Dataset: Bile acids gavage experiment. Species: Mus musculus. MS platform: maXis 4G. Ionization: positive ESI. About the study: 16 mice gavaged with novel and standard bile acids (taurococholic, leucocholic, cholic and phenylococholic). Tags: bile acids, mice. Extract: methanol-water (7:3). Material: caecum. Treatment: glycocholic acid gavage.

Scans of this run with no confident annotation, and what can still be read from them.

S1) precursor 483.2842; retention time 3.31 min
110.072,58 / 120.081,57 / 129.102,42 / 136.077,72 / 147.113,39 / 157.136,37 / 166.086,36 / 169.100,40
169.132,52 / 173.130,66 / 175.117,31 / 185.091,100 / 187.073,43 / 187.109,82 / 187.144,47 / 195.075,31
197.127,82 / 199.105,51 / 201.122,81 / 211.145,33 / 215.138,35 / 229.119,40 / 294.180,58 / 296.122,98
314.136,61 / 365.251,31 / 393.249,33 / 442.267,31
Low-mass fragments fit 147.113 C6H15N2O2+, 136.077 C8H10NO+, 120.081 C8H10N+. Commonly read as 136.077 (tyrosine immonium), 120.081 (phenylalanine immonium), though other structures fit.

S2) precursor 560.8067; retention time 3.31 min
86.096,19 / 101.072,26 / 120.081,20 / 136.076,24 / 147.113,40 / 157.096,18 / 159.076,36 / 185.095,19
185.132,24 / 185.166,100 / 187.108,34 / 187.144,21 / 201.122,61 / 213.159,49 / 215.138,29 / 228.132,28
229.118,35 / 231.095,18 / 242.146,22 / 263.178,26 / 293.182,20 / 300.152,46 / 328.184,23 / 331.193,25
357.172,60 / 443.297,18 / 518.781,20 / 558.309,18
Low-mass fragments fit 120.081 C8H10N+, 86.096 C5H12N+. Commonly read as 120.081 (phenylalanine immonium), 86.096 (leucine or isoleucine immonium), though other structures fit.

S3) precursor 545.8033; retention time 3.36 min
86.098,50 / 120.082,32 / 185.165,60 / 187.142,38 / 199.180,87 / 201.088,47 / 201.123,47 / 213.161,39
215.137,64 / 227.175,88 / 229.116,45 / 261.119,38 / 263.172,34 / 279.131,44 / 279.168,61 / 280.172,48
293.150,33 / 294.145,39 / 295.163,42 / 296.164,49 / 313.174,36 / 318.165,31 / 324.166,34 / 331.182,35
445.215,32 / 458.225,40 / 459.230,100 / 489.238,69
Low-mass fragments fit 120.082 C8H10N+. Commonly read as 120.082 (phenylalanine immonium), though other structures fit.

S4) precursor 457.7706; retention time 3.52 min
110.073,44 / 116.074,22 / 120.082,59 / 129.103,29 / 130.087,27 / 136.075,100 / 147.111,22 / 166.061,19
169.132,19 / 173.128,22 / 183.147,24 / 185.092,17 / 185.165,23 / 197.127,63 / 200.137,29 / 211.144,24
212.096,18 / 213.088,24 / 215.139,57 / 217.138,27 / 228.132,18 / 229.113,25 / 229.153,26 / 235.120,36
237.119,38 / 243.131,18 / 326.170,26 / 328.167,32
Low-mass fragments fit 130.087 C6H12NO2+, 129.103 C6H13N2O+, 120.082 C8H10N+. Commonly read as 120.082 (phenylalanine immonium), though other structures fit.

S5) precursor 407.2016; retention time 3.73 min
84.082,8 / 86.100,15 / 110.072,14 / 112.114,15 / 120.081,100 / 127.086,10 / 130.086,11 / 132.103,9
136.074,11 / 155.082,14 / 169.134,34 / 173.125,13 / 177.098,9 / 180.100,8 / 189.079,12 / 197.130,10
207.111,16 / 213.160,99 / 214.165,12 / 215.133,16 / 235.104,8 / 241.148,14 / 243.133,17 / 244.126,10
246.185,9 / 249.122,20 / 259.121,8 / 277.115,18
Candidate ion formulas, none certain: C17H31N2O9+, score 0.12. Low-mass fragments fit 132.103 C6H14NO2+, 120.081 C8H10N+. Commonly read as 120.081 (phenylalanine immonium), though other structures fit.

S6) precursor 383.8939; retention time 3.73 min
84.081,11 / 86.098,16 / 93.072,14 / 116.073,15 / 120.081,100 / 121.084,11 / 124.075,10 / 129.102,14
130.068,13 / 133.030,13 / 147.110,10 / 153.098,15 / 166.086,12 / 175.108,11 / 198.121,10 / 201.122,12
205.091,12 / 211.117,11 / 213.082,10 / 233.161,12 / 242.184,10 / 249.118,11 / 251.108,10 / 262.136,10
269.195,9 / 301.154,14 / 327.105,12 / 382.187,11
Low-mass fragments fit 120.081 C8H10N+, 84.081 C5H10N+. Commonly read as 120.081 (phenylalanine immonium), though other structures fit.

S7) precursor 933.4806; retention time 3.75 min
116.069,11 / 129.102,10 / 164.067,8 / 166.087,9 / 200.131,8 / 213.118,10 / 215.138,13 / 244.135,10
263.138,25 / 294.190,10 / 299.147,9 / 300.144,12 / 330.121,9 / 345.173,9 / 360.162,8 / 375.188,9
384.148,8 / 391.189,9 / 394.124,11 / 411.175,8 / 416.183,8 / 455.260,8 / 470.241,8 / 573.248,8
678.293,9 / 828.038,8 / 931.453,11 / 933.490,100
Ion formula probably C46H65N10O11+. Another ion of the same compound would help confirm this. Confidence 0.61.
Annotated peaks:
- 129.102 C6H13N2O+
- 164.067 C4H10N3O4+
- 166.087 C9H12NO2+
- 200.131 C13H16N2+•
- 244.135 C15H18NO2+
- 933.490 C46H65N10O11+ precursor

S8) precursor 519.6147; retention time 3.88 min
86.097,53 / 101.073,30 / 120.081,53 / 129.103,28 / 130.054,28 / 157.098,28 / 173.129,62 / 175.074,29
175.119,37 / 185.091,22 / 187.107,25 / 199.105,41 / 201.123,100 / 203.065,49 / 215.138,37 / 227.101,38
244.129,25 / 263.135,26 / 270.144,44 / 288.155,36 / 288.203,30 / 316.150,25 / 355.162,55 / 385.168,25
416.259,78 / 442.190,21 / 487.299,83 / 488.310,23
Low-mass fragments fit 120.081 C8H10N+, 86.097 C5H12N+. Commonly read as 120.081 (phenylalanine immonium), 86.097 (leucine or isoleucine immonium), though other structures fit.

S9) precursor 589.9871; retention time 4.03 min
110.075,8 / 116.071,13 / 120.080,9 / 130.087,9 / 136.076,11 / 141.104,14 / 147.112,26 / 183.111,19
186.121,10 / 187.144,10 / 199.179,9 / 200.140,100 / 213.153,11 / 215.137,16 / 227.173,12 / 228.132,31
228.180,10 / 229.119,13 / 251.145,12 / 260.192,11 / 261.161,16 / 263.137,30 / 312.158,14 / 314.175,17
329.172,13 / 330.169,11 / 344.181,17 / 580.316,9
Low-mass fragments fit 130.087 C6H12NO2+, 120.080 C8H10N+, 116.071 C5H10NO2+.

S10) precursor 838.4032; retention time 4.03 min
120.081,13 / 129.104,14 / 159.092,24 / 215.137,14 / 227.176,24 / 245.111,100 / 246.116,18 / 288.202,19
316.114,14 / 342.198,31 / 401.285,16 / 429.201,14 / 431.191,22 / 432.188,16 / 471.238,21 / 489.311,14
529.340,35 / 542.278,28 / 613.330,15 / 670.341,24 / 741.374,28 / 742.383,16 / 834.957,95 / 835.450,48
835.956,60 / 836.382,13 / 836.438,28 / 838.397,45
Ion formula probably C46H56N5O10+. Another ion of the same compound would help confirm this. Confidence 0.56.
Annotated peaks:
- 120.081 C8H10N+
- 159.092 C10H11N2+
- 227.176 C12H23N2O2+
- 245.111 C8H15N5O4+•
- 288.202 C12H26N5O3+
- 401.285 C29H37O+
- 741.374 C43H53N2O9+ (loss of C3H3N3O)
- 742.383 C41H52N5O8+ (loss of C5H4O2)
- 838.397 C46H56N5O10+ precursor

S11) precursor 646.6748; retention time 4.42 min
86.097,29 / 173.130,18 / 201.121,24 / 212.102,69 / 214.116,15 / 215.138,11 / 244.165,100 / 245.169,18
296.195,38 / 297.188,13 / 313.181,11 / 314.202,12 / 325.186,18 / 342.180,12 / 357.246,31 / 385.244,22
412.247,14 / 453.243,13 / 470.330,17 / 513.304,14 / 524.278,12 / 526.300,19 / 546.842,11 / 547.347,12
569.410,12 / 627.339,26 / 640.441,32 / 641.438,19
Low-mass fragments fit 86.097 C5H12N+. Commonly read as 86.097 (leucine or isoleucine immonium), though other structures fit.

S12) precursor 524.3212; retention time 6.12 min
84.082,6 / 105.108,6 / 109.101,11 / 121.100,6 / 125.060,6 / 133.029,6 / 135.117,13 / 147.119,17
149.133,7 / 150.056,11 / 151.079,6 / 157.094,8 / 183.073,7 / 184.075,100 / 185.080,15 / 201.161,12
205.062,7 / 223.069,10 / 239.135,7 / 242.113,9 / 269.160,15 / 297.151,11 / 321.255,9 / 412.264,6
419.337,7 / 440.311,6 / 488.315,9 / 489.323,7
Low-mass fragments fit 149.133 C11H17+, 135.117 C10H15+, 84.082 C5H10N+.

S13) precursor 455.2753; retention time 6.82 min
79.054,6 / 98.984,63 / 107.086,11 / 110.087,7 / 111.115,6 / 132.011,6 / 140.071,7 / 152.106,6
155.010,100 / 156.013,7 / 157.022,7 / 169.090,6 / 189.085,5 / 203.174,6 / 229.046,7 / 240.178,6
A weak lead: LPG O-15:1, C21H43O8P, [M+H]+. This scan alone may not settle the call. Confidence 0.59.
Annotated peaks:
- 79.054 C6H7+
- 98.984 H4O4P+
- 107.086 C8H11+
- 155.010 C3H8O5P+

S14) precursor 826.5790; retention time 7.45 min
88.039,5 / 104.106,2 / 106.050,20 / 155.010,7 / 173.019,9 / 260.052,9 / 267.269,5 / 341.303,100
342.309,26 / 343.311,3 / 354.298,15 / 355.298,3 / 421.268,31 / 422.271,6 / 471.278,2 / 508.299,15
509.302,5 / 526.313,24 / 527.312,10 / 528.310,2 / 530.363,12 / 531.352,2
Low-mass fragments fit 106.050 C3H8NO3+, 88.039 C3H6NO2+.

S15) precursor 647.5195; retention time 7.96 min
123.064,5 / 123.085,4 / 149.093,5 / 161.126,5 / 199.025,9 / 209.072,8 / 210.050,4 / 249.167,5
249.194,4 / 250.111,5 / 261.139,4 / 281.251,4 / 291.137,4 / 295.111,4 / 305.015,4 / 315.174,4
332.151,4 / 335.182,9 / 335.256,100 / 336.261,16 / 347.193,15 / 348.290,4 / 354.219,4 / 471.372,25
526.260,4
Ion formula probably C38H72NaO6+. Confidence 0.52.
Annotated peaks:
- 123.064 C4H11O4+
- 149.093 C8H14NaO+
- 335.256 C19H36NaO3+
- 471.372 C27H51O6+ (loss of C11H21Na)
